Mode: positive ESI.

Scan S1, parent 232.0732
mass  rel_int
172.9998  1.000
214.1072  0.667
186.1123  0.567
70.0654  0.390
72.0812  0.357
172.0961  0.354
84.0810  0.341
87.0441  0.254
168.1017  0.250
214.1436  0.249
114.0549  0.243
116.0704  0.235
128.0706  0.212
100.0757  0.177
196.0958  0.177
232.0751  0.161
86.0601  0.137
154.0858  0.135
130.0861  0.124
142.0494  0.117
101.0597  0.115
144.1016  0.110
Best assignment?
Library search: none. Formula: undetermined. Mass differences fit HCl to 196.0958, C3H9N to 172.9998. Fragments with one fitting formula: 128.0706 C6H10NO2+, 116.0704 C5H10NO2+, 114.0549 C5H8NO2+, 100.0757 C5H10NO+, 87.0441 C4H7O2+, 84.0810 C5H10N+, 72.0812 C4H10N+, 70.0654 C4H8N+. Often a marker: 84.0810 (lysine or pipecolate immonium), 70.0654 (proline immonium); isomers are possible. Observed at 18 s.

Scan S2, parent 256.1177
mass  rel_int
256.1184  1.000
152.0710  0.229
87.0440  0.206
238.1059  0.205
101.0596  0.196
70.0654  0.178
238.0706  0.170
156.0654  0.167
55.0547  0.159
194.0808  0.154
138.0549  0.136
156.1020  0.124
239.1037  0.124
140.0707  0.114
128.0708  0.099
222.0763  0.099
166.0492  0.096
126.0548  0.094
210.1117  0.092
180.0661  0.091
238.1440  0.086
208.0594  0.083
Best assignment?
Likely formula C12H17NO5 ([M+H]+, ion C12H18NO5+). (p = 0.75). Observed at 23 s.

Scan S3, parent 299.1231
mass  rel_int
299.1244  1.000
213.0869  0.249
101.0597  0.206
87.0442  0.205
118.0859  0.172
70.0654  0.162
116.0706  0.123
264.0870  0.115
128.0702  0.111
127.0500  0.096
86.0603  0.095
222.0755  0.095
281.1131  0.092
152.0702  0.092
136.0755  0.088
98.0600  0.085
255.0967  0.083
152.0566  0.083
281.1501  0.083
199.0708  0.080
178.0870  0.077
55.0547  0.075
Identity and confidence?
Ion formula probably C13H19N2O6+. (p = 0.61). Observed at 25 s.

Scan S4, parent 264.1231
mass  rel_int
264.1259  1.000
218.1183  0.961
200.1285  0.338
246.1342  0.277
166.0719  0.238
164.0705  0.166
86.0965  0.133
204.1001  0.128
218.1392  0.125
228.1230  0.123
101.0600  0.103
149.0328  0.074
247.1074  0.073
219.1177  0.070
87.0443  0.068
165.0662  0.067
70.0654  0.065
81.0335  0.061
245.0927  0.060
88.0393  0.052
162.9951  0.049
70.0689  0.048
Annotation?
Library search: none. Formula: undetermined. Mass differences fit CH2O2 to 218.1183. Fragments with one fitting formula: 101.0600 C5H9O2+, 88.0393 C3H6NO2+, 87.0443 C4H7O2+, 86.0965 C5H12N+, 81.0335 C5H5O+, 70.0654 C4H8N+. Observed at 28 s.

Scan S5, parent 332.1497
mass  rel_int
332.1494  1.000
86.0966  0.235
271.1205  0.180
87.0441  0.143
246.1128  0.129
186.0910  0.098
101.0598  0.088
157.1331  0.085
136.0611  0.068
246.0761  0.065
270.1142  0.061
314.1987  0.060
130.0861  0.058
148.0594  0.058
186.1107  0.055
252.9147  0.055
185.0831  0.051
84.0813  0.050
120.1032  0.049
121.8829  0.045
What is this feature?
Ion formula probably C18H22NO5+. A better scan would help confirm this. (p = 0.80). Observed at 32 s.

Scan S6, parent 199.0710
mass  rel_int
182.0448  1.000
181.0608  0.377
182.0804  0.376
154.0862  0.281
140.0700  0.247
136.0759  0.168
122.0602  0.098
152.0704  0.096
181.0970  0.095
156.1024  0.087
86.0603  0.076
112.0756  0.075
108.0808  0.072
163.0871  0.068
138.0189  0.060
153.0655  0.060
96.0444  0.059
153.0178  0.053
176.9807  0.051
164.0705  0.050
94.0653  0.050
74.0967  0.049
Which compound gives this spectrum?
Likely formula C8H10N2O4 ([M+H]+, ion C8H11N2O4+). (p = 0.77). Observed at 32 s.

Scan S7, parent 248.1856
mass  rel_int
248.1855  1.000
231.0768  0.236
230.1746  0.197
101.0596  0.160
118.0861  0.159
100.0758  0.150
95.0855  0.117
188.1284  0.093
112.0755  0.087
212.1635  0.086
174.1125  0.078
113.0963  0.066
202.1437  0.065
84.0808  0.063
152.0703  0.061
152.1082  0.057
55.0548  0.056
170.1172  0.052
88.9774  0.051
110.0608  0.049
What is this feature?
Ion formula C12H26NO4+; adduct and structure open. (p = 0.95). Observed at 33 s.

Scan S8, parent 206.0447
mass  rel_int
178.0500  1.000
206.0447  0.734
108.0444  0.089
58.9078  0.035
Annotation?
Likely formula C10H7NO4 ([M+H]+, ion C10H8NO4+). (p = 0.78). Observed at 40 s.
Possible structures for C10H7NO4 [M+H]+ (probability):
- xanthurenic acid, O=C(O)c1cc(O)c2cccc(O)c2n1, p=41%
- 4,8-dioxo-1,5-dihydroquinoline-2-carboxylic acid, O=C(O)c1cc(=O)c2c([nH]1)C(=O)C=CC2, p=15%
- something else, p=44%

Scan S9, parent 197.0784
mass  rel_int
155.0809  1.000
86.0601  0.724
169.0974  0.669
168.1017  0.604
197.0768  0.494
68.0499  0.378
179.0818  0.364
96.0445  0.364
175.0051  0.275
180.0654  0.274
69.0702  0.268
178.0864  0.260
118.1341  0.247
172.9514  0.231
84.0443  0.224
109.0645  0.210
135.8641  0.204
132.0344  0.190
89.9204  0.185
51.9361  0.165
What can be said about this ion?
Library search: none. Formula: undetermined. Fragments with one fitting formula: 86.0601 C4H8NO+, 69.0702 C5H9+, 68.0499 C4H6N+. Observed at 41 s.

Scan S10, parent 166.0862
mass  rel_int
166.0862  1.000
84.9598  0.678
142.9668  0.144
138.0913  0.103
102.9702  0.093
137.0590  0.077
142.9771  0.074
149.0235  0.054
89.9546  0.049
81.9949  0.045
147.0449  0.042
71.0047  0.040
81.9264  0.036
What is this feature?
Likely formula C9H11NO2 ([M+H]+, ion C9H12NO2+). Observed at 66 s.

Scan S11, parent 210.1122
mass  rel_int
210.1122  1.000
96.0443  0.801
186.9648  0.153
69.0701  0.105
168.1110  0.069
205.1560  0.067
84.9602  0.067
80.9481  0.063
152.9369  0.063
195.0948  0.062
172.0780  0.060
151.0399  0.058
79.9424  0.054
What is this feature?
Likely formula C11H15NO3 ([M+H]+, ion C11H16NO3+). A better scan would help confirm this. (p = 0.81). Observed at 67 s.

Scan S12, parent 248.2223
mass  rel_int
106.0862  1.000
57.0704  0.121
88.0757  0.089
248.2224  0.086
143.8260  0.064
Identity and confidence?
Ion formula probably C13H30NO3+. (p = 0.90). Observed at 135 s.

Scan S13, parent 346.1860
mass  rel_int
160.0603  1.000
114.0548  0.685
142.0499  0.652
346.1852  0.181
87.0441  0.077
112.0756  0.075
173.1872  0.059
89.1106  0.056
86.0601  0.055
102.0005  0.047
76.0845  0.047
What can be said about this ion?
Ion formula probably C16H28NO7+. The call may need more than this one scan. (p = 0.62). Observed at 152 s.

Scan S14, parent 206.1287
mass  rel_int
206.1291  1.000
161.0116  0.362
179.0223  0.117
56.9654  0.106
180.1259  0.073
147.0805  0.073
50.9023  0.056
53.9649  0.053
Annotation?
Ion formula probably C11H16N3O+. Another ion of the same compound would help confirm this. Observed at 158 s.

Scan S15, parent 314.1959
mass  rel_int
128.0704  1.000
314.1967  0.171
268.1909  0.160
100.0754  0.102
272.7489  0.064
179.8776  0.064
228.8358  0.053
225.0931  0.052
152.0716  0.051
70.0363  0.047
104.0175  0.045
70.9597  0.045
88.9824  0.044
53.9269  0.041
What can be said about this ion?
Likely formula C16H27NO5 ([M+H]+, ion C16H28NO5+). A better scan would help confirm this. (p = 0.76). Observed at 161 s.

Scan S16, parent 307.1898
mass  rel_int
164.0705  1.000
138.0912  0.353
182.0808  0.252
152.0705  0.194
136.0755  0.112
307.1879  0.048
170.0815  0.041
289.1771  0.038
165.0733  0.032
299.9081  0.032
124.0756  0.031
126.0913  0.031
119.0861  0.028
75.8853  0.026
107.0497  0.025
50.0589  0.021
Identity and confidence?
Ion formula probably C18H27O4+. A better scan would help confirm this. Much of the strong signal is not assigned to this ion. Observed at 179 s.

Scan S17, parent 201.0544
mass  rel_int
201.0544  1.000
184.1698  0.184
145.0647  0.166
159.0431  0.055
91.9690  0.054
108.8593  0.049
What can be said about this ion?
Likely formula C12H8O3 ([M+H]+, ion C12H9O3+). Observed at 184 s.

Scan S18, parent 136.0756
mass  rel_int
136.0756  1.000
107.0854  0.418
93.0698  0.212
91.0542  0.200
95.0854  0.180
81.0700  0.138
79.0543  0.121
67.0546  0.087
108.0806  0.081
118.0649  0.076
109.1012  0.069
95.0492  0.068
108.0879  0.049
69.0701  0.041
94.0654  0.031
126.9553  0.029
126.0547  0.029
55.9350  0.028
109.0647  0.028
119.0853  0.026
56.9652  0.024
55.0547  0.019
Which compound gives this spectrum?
Ion formula C8H10NO+; adduct and structure open. (p = 1.00). Observed at 186 s.

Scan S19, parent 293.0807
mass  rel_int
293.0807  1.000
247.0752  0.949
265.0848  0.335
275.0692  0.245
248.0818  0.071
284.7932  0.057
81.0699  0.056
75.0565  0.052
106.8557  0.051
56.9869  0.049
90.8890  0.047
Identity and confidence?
Likely formula C18H12O4 ([M+H]+, ion C18H13O4+). (p = 0.87). Observed at 187 s.
Possible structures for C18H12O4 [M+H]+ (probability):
- Polyporic acid, O=C1C(O)=C(c2ccccc2)C(=O)C(O)=C1c1ccccc1, p=46%
- Tanshinol A, Cc1coc2c1C(=O)C(=O)c1c-2ccc2c(CO)cccc12, p=16%
- 2,3-dihydroxy-2,3-dihydrochrysene-1,4-dione, O=C1c2ccc3c(ccc4ccccc43)c2C(=O)C(O)C1O, p=5%
- something else, p=33%

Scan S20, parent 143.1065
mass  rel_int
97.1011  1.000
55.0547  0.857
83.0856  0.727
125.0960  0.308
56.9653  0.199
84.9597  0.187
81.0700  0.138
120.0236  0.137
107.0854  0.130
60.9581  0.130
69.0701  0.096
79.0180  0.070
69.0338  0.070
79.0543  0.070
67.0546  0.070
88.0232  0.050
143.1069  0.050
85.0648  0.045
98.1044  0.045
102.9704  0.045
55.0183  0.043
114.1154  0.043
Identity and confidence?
Likely formula C8H14O2 ([M+H]+, ion C8H15O2+). (p = 0.88). Observed at 193 s.
Possible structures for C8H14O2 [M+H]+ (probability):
- CCCC1CCCC(=O)O1, p=11%
- something else, p=89%

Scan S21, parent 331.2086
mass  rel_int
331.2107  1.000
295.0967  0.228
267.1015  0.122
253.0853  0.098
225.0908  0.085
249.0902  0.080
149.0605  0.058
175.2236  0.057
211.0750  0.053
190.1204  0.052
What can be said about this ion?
Ion formula C15H32NaO6+; adduct and structure open. Another ion of the same compound would help confirm this. Observed at 206 s.

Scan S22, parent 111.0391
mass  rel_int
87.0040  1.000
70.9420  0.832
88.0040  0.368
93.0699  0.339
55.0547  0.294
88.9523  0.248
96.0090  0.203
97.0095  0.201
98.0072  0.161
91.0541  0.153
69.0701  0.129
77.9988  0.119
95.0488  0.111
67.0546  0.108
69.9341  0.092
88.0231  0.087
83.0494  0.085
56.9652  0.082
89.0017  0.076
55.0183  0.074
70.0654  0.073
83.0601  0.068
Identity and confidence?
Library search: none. Formula: undetermined. Observed at 250 s.

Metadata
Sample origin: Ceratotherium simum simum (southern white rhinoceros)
Acquired on: Q Exactive
Study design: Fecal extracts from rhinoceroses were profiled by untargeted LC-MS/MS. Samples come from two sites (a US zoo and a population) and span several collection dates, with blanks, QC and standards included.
Setting: zoo
Sex: female
Extract: methanol-water (1:1)
Method: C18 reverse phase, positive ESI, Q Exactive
Health: healthy
Material: feces
Latitude and longitude as deposited: 32.88 N, 117.23 W
Title: SD Zoo - Rhino fecal samples 2019
